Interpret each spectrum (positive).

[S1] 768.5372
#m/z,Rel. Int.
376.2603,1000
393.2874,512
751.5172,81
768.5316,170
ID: Tentative composition C42H70N7O6+. This ion alone may not settle the call. Eluted at 45 s.
Peaks:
376.2603: C21H34N3O3+
393.2874: C21H37N4O3+
751.5172: C42H67N6O6+ (NH3 lost)
768.5316: precursor

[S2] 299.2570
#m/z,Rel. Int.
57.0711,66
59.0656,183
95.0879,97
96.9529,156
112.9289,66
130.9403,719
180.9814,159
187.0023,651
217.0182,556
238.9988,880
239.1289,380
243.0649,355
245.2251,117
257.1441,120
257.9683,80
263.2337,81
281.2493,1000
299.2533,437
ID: Tentative composition C18H35O3+. Much of the strong signal is not assigned to this ion. Eluted at 61 s.

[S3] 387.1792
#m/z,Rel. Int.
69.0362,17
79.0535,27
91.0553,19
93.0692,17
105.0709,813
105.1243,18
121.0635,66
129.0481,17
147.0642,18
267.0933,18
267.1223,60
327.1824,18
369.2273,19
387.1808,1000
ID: Likely formula C22H26O6 ([M+H]+, ion C22H27O6+). Eluted at 30 s.
Peaks:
105.0709: C8H9+
267.1223: C14H19O5+
387.1808: precursor
Structure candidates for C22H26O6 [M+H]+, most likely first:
Cc1ccc(C2OC3COC(c4ccc(C)cc4)OC3C(C(O)CO)O2)cc1, p=51%
Cc1ccc(C2OCC(C3OC(c4ccc(C)cc4)OC3C(O)CO)O2)cc1, p=5%
Cc1ccc(C2OCC(C(O)C(O)C3COC(c4ccc(C)cc4)O3)O2)cc1, p=4%
not listed, p=40%

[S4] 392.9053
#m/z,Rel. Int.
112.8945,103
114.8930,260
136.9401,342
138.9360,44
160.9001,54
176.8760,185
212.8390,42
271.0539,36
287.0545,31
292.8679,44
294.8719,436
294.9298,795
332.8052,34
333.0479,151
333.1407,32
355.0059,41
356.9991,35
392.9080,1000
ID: Reads as inorganic or metal-containing ion. Eluted at 28 s.

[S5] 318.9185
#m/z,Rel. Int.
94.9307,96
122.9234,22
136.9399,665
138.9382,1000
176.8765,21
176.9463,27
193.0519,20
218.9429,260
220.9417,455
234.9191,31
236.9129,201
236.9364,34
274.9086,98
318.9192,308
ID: Reads as inorganic or metal-containing ion. Eluted at 28 s.

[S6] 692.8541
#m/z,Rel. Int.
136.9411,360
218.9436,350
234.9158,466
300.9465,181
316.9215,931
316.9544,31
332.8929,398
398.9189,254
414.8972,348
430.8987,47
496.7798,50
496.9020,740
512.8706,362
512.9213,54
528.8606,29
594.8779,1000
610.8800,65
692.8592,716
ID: Reads as inorganic or metal-containing ion. Eluted at 27 s.

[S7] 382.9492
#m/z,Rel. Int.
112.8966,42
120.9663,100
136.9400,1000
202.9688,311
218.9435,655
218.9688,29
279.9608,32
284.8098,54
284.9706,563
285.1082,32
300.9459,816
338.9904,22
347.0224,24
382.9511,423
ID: Reads as inorganic or metal-containing ion. Eluted at 28 s.

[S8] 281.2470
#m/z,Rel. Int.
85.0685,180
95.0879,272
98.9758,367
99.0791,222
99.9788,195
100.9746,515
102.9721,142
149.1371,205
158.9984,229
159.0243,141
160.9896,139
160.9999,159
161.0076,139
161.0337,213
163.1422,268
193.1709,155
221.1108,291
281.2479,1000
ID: Tentative composition C18H33O2+. Much of the strong signal is not assigned to this ion. Eluted at 61 s.

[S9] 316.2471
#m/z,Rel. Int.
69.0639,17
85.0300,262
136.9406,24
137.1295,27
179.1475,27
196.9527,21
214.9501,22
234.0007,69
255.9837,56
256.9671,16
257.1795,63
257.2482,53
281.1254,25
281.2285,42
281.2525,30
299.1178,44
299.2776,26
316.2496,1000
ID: Composition C17H34NO4+; not identified further. Eluted at 30 s.

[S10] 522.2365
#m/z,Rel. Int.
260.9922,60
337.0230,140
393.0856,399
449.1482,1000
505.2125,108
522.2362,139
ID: Ranked ion formulas (unconfirmed): C23H40NO10S+ (score 0.18, explains 100%). Mass differences fit NH3 to 505.2125. Eluted at 60 s.

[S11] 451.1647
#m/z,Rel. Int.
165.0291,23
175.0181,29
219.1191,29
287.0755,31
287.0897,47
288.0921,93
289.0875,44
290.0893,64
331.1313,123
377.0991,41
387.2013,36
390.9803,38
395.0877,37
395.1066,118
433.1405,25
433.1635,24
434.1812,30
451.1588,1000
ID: Mass differences fit C4H8 to 395.1066. Eluted at 59 s.

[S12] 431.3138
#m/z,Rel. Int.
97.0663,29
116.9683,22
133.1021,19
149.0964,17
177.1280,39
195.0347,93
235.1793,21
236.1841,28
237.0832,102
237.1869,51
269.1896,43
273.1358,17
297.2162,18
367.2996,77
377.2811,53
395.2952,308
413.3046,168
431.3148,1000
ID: Tentatively CC(CCCC(C)C1CCC2C3C(O)CC4=CC(=O)CCC4(C)C3CCC12C)C(=O)O (C27H42O4, [M+H]+). Eluted at 49 s.
Peaks:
133.1021: C10H13+
149.0964: C10H13O+
177.1280: C12H17O+
237.1869: C15H25O2+
269.1896: C19H25O+
367.2996: C26H39O+ (CH2O2 + H2O lost)
395.2952: C27H39O2+ (2 H2O lost)
413.3046: C27H41O3+ (H2O lost)
431.3148: precursor
Structure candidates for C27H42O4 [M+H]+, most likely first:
CC(CCCC(C)C1CCC2C3C(O)CC4=CC(=O)CCC4(C)C3CCC12C)C(=O)O, p=58%
CC(CCCC(C)C1(O)CCC2C3CCC4=CC(=O)CCC4(C)C3CCC21C)C(=O)O, p=5%
CC(CCCC(C)C1C(O)CC2C3CC=C4CC(=O)CCC4(C)C3CCC21C)C(=O)O, p=4%
not listed, p=33%

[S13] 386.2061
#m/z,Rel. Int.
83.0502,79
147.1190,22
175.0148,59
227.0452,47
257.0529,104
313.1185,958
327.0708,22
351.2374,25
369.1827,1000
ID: Tentative composition C19H33NO5P+. Eluted at 56 s.
Peaks:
83.0502: C5H7O+
175.0148: C6H8O4P+
313.1185: C15H22O5P+ (C4H11N lost)
369.1827: C19H30O5P+ (NH3 lost)

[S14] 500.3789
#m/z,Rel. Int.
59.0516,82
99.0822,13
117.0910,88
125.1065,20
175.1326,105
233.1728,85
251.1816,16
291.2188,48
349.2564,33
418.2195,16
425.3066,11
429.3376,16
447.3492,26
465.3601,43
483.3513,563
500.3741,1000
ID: No confident match or formula. Eluted at 34 s.

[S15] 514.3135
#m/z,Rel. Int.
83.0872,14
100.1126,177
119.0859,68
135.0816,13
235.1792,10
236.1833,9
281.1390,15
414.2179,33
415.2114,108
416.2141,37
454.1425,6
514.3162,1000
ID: Small ions: 135.0816 C9H11O+, 119.0859 C9H11+, 100.1126 C6H14N+. Eluted at 42 s.

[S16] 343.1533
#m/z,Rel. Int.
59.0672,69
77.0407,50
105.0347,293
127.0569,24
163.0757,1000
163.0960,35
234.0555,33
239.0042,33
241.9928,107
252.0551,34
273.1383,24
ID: Tentatively Di(propylene glycol) dibenzoate, CC(COCC(C)OC(=O)c1ccccc1)OC(=O)c1ccccc1 (C20H22O5, [M+H]+). A better scan would help confirm this. Eluted at 61 s.
Peaks:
105.0347: C7H5O+
163.0757: C10H11O2+
Structure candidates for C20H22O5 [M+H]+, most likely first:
Di(propylene glycol) dibenzoate, CC(COCC(C)OC(=O)c1ccccc1)OC(=O)c1ccccc1, p=56%
2-(2-benzoyloxypropoxy)propyl benzoate, CC(COC(=O)c1ccccc1)OCC(C)OC(=O)c1ccccc1, p=7%
3-(3-benzoyloxypropoxy)propyl benzoate, O=C(OCCCOCCCOC(=O)c1ccccc1)c1ccccc1, p=7%
not listed, p=30%

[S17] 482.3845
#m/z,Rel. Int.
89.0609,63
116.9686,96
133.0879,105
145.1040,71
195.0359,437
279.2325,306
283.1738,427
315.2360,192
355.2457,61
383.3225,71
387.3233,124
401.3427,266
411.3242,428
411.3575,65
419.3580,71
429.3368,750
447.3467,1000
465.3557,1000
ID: Likely formula C28H48O5 ([M+NH4]+, ion C28H52NO5+). Eluted at 60 s.
Peaks:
279.2325: C18H31O2+
401.3427: C27H45O2+ (CH7NO3 lost)
411.3242: C28H43O2+ (H9NO3 lost)
429.3368: C28H45O3+ (2 H2O + NH3 lost)
447.3467: C28H47O4+ (H2O + NH3 lost)
465.3557: C28H49O5+ (NH3 lost)

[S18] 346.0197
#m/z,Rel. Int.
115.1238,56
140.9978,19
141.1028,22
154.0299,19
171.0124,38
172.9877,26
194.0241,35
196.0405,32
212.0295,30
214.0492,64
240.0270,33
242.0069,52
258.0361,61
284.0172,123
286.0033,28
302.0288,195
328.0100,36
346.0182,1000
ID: Reads as metal adduct ion. Eluted at 33 s.

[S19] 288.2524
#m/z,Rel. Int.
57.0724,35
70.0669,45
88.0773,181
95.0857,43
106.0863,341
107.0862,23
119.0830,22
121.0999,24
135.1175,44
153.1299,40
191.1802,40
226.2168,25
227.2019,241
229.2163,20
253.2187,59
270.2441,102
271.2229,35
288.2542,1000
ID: [M+H]+ of C16H33NO3; probably Lauryl diethanolamide, CCCCCCCCCCCC(=O)N(CCO)CCO or a near isomer. Eluted at 58 s.
Peaks:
95.0857: C7H11+
106.0863: C4H12NO2+
107.0862: C8H11+
135.1175: C10H15+
191.1802: C14H23+ (C2H11NO3 lost)
226.2168: C14H28NO+ (C2H6O2 lost)
227.2019: C14H27O2+ (C2H7NO lost)
229.2163: C14H29O2+ (C2H5NO lost)
270.2441: C16H32NO2+ (H2O lost)
288.2542: precursor
Structure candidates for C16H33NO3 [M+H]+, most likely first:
Lauryl diethanolamide, CCCCCCCCCCCC(=O)N(CCO)CCO, p=88%
not listed, p=12%

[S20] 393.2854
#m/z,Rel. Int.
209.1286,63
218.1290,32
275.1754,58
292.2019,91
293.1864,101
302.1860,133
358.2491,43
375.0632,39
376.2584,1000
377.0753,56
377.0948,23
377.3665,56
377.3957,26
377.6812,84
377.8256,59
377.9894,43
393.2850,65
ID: Tentatively CC(C)(C)C(=O)Nc1cc(NC(=O)C(C)(C)C)cc(NC(=O)C(C)(C)C)c1 (C21H33N3O3, [M+NH4]+). Eluted at 38 s.
Peaks:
209.1286: C11H17N2O2+
275.1754: C16H23N2O2+
292.2019: C16H26N3O2+
293.1864: C16H25N2O3+
302.1860: C19H26O3+•
358.2491: C21H32N3O2+ (H2O + NH3 lost)
376.2584: C21H34N3O3+ (NH3 lost)
393.2850: precursor
Structure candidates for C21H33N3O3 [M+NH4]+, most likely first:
CC(C)(C)C(=O)Nc1cc(NC(=O)C(C)(C)C)cc(NC(=O)C(C)(C)C)c1, p=63%
N-[3,5-bis(2-methylbutanoylamino)phenyl]-2-methylbutanamide, CCC(C)C(=O)Nc1cc(NC(=O)C(C)CC)cc(NC(=O)C(C)CC)c1, p=5%
not listed, p=32%

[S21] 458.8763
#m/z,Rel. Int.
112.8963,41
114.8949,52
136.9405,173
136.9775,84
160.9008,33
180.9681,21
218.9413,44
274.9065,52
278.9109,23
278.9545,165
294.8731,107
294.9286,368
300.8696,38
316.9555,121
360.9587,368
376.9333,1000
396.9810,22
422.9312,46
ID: Reads as inorganic or metal-containing ion. Eluted at 29 s.

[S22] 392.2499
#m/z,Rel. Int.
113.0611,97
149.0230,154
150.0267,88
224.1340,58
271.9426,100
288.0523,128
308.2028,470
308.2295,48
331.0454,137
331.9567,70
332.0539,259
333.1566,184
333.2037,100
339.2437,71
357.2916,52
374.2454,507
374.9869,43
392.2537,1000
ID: Composition C21H34N3O4+; not identified further. A better scan would help confirm this. Eluted at 53 s.

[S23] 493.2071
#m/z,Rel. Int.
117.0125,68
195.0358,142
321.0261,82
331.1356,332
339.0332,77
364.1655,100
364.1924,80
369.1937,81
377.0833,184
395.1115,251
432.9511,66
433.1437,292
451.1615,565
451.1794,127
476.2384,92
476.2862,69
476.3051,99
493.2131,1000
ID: Mass differences fit C3H6 to 451.1615, C5H7NO3 to 364.1655. Eluted at 54 s.

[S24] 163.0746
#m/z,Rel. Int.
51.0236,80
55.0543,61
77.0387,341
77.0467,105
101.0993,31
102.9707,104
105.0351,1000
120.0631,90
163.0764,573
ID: Composition C10H11O2+; not identified further. A better scan would help confirm this. Eluted at 61 s.

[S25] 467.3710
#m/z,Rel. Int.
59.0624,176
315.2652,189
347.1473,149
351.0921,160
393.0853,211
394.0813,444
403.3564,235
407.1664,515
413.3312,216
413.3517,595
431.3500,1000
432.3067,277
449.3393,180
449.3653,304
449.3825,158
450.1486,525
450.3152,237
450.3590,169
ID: Tentative composition C28H51O5+. Eluted at 60 s.

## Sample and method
Species: Homo sapiens
Treatment: electroconvulsive therapy
Clinical group: treatment-resistant depression
Time: baseline before first ECT
Material: blood plasma
Method: QTOF positive mode
Dataset: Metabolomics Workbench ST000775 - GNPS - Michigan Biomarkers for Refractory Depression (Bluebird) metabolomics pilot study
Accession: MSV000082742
